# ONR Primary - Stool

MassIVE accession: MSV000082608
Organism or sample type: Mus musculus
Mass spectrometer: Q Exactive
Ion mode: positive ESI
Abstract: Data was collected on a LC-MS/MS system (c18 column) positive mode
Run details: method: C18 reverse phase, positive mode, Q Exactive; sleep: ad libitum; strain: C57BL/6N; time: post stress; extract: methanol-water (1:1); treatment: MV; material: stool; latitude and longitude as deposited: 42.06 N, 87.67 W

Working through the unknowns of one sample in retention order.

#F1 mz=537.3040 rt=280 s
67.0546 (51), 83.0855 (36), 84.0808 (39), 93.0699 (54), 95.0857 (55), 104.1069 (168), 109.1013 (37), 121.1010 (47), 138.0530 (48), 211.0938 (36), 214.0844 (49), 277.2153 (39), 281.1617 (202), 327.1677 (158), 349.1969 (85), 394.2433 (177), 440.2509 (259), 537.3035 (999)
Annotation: C28H42N4NaO5+; most likely C28H42N4O5 as [M+Na]+. No structure assigned. This ion alone may not settle the call. Confidence 0.80.
Peaks: 67.0546 C5H7+; 83.0855 C6H11+; 84.0808 C5H10N+; 93.0699 C7H9+; 95.0857 C7H11+; 104.1069 C5H14NO+; 109.1013 C8H13+; 121.1010 C9H13+; 138.0530 C5H9NNaO2+; 211.0938 C9H16NaO4+; 214.0844 C11H13NNaO2+; 277.2153 C18H29O2+; 281.1617 C16H22N2NaO+; 327.1677 C17H24N2NaO3+; 440.2509 C23H35N3NaO4+ (loss of C5H7NO); 537.3035 C28H42N4NaO5+ (precursor)

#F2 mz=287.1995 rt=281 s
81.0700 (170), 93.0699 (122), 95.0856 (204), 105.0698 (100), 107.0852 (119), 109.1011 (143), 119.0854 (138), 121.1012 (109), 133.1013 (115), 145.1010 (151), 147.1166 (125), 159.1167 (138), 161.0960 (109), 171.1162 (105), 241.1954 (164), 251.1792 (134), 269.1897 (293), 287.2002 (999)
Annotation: Mass differences fit H2O to 269.1897, 2 H2O to 251.1792, CH2O2 to 241.1954. Fragments with one fitting formula: 171.1162 C13H15+, 159.1167 C12H15+, 147.1166 C11H15+, 145.1010 C11H13+, 133.1013 C10H13+, 121.1012 C9H13+, 119.0854 C9H11+, 109.1011 C8H13+, 107.0852 C8H11+, 105.0698 C8H9+, 95.0856 C7H11+, 93.0699 C7H9+, 81.0700 C6H9+. No confident formula. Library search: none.

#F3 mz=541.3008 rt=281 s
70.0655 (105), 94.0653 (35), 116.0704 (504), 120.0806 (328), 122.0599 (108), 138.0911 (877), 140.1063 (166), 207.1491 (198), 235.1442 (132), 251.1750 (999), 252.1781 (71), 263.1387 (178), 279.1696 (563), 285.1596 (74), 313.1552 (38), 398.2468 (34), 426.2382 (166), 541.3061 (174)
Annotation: C29H41N4O6+; most likely C29H40N4O6 as [M+H]+. No structure assigned. Confidence 0.73.
Peaks: 70.0655 C4H8N+; 116.0704 C5H10NO2+; 120.0806 C8H10N+; 122.0599 C7H8NO+; 138.0911 C8H12NO+; 140.1063 C8H14NO+; 207.1491 C12H19N2O+; 235.1442 C13H19N2O2+; 251.1750 C14H23N2O2+; 263.1387 C14H19N2O3+; 279.1696 C15H23N2O3+; 285.1596 C17H21N2O2+; 426.2382 C24H32N3O4+; 541.3061 C29H41N4O6+ (precursor)

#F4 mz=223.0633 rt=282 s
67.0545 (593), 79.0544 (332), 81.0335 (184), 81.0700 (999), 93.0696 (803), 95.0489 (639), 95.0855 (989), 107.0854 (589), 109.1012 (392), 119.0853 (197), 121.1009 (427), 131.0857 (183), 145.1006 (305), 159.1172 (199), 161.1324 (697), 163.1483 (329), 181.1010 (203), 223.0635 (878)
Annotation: Likely inorganic or metal-containing ion. This scan alone may not settle the call. Confidence 0.78.

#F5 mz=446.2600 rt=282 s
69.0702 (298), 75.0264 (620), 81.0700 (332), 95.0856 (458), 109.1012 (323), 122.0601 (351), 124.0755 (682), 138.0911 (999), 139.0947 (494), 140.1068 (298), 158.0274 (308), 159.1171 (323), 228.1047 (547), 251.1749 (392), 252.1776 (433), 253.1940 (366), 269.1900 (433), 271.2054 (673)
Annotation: Fragments with one fitting formula: 159.1171 C12H15+, 140.1068 C8H14NO+, 138.0911 C8H12NO+, 124.0755 C7H10NO+, 122.0601 C7H8NO+, 109.1012 C8H13+, 95.0856 C7H11+, 81.0700 C6H9+, 69.0702 C5H9+. No confident formula. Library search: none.

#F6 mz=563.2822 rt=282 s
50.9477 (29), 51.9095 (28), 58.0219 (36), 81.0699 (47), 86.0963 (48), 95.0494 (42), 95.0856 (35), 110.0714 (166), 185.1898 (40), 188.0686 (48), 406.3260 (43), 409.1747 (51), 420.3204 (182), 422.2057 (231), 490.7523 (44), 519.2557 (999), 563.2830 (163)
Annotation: Best ion formula, uncertain: C29H40N4NaO6+. This ion alone may not settle the call. Confidence 0.73.
Peaks: 81.0699 C6H9+; 86.0963 C5H12N+; 95.0494 C6H7O+; 110.0714 C5H8N3+; 185.1898 C12H25O+; 188.0686 C9H11NNaO2+; 409.1747 C23H25N2O5+; 519.2557 C27H36N4NaO5+ (loss of C2H4O); 563.2830 C29H40N4NaO6+ (precursor)

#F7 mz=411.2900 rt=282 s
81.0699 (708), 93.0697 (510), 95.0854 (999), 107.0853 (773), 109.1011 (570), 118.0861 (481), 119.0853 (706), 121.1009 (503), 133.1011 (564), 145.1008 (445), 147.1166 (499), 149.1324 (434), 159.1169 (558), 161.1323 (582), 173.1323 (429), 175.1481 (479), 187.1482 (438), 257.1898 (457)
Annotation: Best ion formula, uncertain: C27H39O3+. Confidence 0.76.
Peaks: 81.0699 C6H9+; 93.0697 C7H9+; 95.0854 C7H11+; 107.0853 C8H11+; 109.1011 C8H13+; 119.0853 C9H11+; 121.1009 C9H13+; 133.1011 C10H13+; 145.1008 C11H13+; 147.1166 C11H15+; 149.1324 C11H17+; 159.1169 C12H15+; 161.1323 C12H17+; 173.1323 C13H17+; 175.1481 C13H19+; 187.1482 C14H19+; 257.1898 C18H25O+

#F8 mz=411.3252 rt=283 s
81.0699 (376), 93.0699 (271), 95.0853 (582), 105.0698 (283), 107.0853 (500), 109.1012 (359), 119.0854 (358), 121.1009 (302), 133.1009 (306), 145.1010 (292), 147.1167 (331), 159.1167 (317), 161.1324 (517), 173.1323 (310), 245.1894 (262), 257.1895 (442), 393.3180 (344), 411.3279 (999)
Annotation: Fragments with one fitting formula: 173.1323 C13H17+, 161.1324 C12H17+, 159.1167 C12H15+, 147.1167 C11H15+, 145.1010 C11H13+, 133.1009 C10H13+, 121.1009 C9H13+, 119.0854 C9H11+, 109.1012 C8H13+, 107.0853 C8H11+, 105.0698 C8H9+, 95.0853 C7H11+, 93.0699 C7H9+, 81.0699 C6H9+. No confident formula. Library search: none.

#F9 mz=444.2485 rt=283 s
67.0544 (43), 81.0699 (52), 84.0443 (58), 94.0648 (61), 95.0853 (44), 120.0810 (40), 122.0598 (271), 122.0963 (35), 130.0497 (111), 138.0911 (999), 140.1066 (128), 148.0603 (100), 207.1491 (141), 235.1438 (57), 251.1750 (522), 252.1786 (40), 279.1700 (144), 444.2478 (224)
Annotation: Formula candidates: C24H34N3O5+, score 0.77. If right, neutral C24H33N3O5, [M+H]+. Assuming C24H34N3O5+: peaks explained: 279.1700 C15H23N2O3+, 251.1750 C14H23N2O2+, 235.1438 C13H19N2O2+, 207.1491 C12H19N2O+, 148.0603 C5H10NO4+, 140.1066 C8H14NO+, 138.0911 C8H12NO+, 130.0497 C5H8NO3+, 122.0598 C7H8NO+, 120.0810 C8H10N+, 95.0853 C7H11+, 94.0648 C6H8N+, 84.0443 C4H6NO+, 81.0699 C6H9+, 67.0544 C5H7+. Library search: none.

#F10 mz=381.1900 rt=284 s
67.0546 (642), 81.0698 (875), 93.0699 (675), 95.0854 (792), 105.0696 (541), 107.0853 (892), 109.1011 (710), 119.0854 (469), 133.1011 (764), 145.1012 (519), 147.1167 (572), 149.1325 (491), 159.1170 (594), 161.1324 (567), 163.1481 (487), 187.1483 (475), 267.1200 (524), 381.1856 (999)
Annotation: Fragments with one fitting formula: 163.1481 C12H19+, 161.1324 C12H17+, 159.1170 C12H15+, 149.1325 C11H17+, 147.1167 C11H15+, 145.1012 C11H13+, 133.1011 C10H13+, 119.0854 C9H11+, 109.1011 C8H13+, 107.0853 C8H11+, 105.0696 C8H9+, 95.0854 C7H11+, 93.0699 C7H9+, 81.0698 C6H9+, 67.0546 C5H7+. No confident formula. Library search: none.

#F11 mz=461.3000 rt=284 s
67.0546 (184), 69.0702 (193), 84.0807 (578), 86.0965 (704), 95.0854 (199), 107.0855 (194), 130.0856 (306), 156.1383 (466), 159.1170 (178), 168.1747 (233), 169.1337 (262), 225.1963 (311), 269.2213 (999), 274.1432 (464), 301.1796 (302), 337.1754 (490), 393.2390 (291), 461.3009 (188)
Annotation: Best ion formula, uncertain: C26H41N2O5+. Confidence 0.80.
Peaks: 67.0546 C5H7+; 69.0702 C5H9+; 84.0807 C5H10N+; 86.0965 C5H12N+; 95.0854 C7H11+; 107.0855 C8H11+; 130.0856 C6H12NO2+; 156.1383 C9H18NO+; 159.1170 C12H15+; 168.1747 C11H22N+; 169.1337 C9H17N2O+; 225.1963 C13H25N2O+; 269.2213 C15H29N2O2+; 274.1432 C16H20NO3+; 301.1796 C19H25O3+; 337.1754 C17H25N2O5+; 393.2390 C21H33N2O5+ (loss of C5H8); 461.3009 C26H41N2O5+ (precursor)

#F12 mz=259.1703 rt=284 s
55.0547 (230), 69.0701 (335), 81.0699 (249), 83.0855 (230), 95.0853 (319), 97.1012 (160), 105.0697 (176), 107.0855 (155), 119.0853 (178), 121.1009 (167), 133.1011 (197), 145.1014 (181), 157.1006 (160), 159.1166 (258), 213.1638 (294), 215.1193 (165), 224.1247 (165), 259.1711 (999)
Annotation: Fragments with one fitting formula: 159.1166 C12H15+, 157.1006 C12H13+, 145.1014 C11H13+, 133.1011 C10H13+, 121.1009 C9H13+, 119.0853 C9H11+, 107.0855 C8H11+, 105.0697 C8H9+, 97.1012 C7H13+, 95.0853 C7H11+, 83.0855 C6H11+, 81.0699 C6H9+, 69.0701 C5H9+, 55.0547 C4H7+. No confident formula. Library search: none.

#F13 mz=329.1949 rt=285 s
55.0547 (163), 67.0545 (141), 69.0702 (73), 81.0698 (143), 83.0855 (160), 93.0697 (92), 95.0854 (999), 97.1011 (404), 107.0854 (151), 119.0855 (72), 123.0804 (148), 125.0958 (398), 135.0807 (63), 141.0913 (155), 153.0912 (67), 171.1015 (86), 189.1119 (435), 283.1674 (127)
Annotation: C17H29O6+; most likely C17H28O6 as [M+H]+. No structure assigned. Confidence 0.79.
Peaks: 55.0547 C4H7+; 67.0545 C5H7+; 69.0702 C5H9+; 81.0698 C6H9+; 83.0855 C6H11+; 93.0697 C7H9+; 95.0854 C7H11+; 97.1011 C7H13+; 107.0854 C8H11+; 119.0855 C9H11+; 123.0804 C8H11O+; 125.0958 C8H13O+; 135.0807 C9H11O+; 141.0913 C8H13O2+; 153.0912 C9H13O2+; 171.1015 C9H15O3+; 189.1119 C9H17O4+

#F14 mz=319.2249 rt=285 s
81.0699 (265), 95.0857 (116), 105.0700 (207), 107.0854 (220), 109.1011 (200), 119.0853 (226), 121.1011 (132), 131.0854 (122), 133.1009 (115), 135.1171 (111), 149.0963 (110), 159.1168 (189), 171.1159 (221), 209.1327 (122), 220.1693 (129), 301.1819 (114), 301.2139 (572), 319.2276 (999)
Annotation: Mass differences fit H2O to 301.2139. Fragments with one fitting formula: 159.1168 C12H15+, 135.1171 C10H15+, 133.1009 C10H13+, 131.0854 C10H11+, 121.1011 C9H13+, 119.0853 C9H11+, 109.1011 C8H13+, 107.0854 C8H11+, 105.0700 C8H9+, 95.0857 C7H11+, 81.0699 C6H9+. No confident formula. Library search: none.

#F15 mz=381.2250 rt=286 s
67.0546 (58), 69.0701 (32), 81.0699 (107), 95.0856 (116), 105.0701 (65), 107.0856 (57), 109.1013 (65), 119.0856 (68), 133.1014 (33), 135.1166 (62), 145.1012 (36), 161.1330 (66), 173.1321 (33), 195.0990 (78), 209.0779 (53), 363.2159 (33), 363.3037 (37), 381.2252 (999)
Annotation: Mass differences fit H2O to 363.2159. Fragments with one fitting formula: 173.1321 C13H17+, 145.1012 C11H13+, 135.1166 C10H15+, 133.1014 C10H13+, 119.0856 C9H11+, 109.1013 C8H13+, 107.0856 C8H11+, 105.0701 C8H9+, 95.0856 C7H11+, 81.0699 C6H9+, 69.0701 C5H9+, 67.0546 C5H7+. No confident formula. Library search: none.

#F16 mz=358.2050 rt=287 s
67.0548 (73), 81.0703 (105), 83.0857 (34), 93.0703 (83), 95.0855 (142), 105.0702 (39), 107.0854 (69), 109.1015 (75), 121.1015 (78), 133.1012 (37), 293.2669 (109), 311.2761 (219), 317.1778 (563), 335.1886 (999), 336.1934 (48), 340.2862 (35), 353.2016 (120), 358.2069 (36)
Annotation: Fragments with one fitting formula: 121.1015 C9H13+, 109.1015 C8H13+, 107.0854 C8H11+, 95.0855 C7H11+, 93.0703 C7H9+, 81.0703 C6H9+, 67.0548 C5H7+. No confident formula. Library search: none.

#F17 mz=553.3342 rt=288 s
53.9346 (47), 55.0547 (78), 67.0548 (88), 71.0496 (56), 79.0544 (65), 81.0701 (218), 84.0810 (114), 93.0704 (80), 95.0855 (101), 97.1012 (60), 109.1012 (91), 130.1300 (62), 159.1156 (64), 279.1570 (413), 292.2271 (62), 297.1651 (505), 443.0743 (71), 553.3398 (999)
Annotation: Fragments with one fitting formula: 109.1012 C8H13+, 97.1012 C7H13+, 95.0855 C7H11+, 93.0704 C7H9+, 84.0810 C5H10N+, 81.0701 C6H9+, 79.0544 C6H7+, 71.0496 C4H7O+, 67.0548 C5H7+, 55.0547 C4H7+. No confident formula. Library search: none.

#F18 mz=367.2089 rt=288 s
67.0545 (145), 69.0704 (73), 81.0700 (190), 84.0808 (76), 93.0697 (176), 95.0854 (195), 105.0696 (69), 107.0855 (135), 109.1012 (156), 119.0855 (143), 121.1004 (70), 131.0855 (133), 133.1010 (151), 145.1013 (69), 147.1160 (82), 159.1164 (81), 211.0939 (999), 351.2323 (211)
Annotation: Best ion formula, uncertain: C18H32NaO6+. Confidence 0.55.
Peaks: 67.0545 C5H7+; 69.0704 C5H9+; 81.0700 C6H9+; 93.0697 C7H9+; 95.0854 C7H11+; 105.0696 C8H9+; 107.0855 C8H11+; 109.1012 C8H13+; 119.0855 C9H11+; 121.1004 C9H13+; 131.0855 C10H11+; 133.1010 C10H13+; 145.1013 C11H13+; 147.1160 C11H15+; 159.1164 C12H15+; 211.0939 C9H16NaO4+

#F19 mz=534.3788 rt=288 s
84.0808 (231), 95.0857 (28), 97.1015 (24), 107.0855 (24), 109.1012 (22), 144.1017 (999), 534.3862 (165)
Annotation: Best ion formula, uncertain: C31H52NO6+. This scan alone may not settle the call. Confidence 0.77.
Peaks: 84.0808 C5H10N+; 144.1017 C7H14NO2+

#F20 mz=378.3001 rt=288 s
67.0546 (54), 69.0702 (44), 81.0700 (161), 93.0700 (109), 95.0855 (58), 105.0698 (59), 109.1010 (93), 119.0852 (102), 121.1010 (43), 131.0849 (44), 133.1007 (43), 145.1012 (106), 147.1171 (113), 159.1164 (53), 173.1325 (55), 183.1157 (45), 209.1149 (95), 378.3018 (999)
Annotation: Best ion formula, uncertain: C23H40NO3+. Confidence 0.86.
Peaks: 67.0546 C5H7+; 69.0702 C5H9+; 81.0700 C6H9+; 93.0700 C7H9+; 95.0855 C7H11+; 105.0698 C8H9+; 109.1010 C8H13+; 119.0852 C9H11+; 121.1010 C9H13+; 131.0849 C10H11+; 133.1007 C10H13+; 145.1012 C11H13+; 147.1171 C11H15+; 159.1164 C12H15+; 173.1325 C13H17+; 183.1157 C14H15+; 378.3018 C23H40NO3+ (precursor)

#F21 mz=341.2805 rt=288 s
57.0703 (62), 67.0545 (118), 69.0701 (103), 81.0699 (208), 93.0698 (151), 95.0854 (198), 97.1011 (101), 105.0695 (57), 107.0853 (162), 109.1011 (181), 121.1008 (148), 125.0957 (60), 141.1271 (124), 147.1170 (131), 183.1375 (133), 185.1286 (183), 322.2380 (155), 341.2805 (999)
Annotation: Best ion formula, uncertain: C19H37N2O3+. This scan alone may not settle the call. Confidence 0.84.
Peaks: 57.0703 C4H9+; 67.0545 C5H7+; 69.0701 C5H9+; 81.0699 C6H9+; 93.0698 C7H9+; 95.0854 C7H11+; 97.1011 C7H13+; 105.0695 C8H9+; 107.0853 C8H11+; 109.1011 C8H13+; 121.1008 C9H13+; 125.0957 C8H13O+; 141.1271 C9H17O+; 147.1170 C11H15+; 183.1375 C11H19O2+; 185.1286 C9H17N2O2+; 341.2805 C19H37N2O3+ (precursor)

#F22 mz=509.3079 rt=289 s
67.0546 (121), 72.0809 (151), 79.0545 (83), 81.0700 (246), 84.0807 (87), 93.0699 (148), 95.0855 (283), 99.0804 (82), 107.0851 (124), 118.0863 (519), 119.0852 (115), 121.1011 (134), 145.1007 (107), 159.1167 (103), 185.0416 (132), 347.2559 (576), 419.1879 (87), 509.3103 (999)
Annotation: Mass differences fit C6H10O5 to 347.2559. Fragments with one fitting formula: 159.1167 C12H15+, 145.1007 C11H13+, 121.1011 C9H13+, 119.0852 C9H11+, 118.0863 C5H12NO2+, 107.0851 C8H11+, 99.0804 C6H11O+, 95.0855 C7H11+, 93.0699 C7H9+, 84.0807 C5H10N+, 81.0700 C6H9+, 79.0545 C6H7+, 72.0809 C4H10N+, 67.0546 C5H7+. No confident formula. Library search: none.

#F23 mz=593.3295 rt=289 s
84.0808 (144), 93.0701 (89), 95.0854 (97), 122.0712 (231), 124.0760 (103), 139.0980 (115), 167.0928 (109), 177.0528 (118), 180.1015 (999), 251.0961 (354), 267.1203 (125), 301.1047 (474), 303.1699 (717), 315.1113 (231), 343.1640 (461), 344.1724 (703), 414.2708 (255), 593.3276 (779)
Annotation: Fragments with one fitting formula: 167.0928 C7H11N4O+, 139.0980 C6H11N4+, 124.0760 C7H10NO+, 122.0712 C6H8N3+, 95.0854 C7H11+, 93.0701 C7H9+, 84.0808 C5H10N+. No confident formula. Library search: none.

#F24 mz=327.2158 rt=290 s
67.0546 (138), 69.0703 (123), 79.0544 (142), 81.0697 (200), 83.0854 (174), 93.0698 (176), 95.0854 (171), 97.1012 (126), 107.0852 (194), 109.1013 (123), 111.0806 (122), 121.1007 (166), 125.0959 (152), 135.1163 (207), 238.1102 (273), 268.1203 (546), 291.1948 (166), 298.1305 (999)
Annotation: C18H31O5+; most likely C18H30O5 as [M+H]+. No structure assigned. This scan alone may not settle the call. Confidence 0.71.
Peaks: 67.0546 C5H7+; 69.0703 C5H9+; 79.0544 C6H7+; 81.0697 C6H9+; 83.0854 C6H11+; 93.0698 C7H9+; 95.0854 C7H11+; 97.1012 C7H13+; 107.0852 C8H11+; 109.1013 C8H13+; 111.0806 C7H11O+; 121.1007 C9H13+; 125.0959 C8H13O+; 135.1163 C10H15+; 291.1948 C18H27O3+ (loss of 2 H2O)

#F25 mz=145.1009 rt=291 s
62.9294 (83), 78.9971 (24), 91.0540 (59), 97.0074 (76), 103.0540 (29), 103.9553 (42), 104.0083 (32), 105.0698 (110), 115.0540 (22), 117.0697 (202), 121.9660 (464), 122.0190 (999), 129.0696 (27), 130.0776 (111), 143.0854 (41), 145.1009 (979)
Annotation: Composition C11H13+; not identified further. This scan alone may not settle the call.
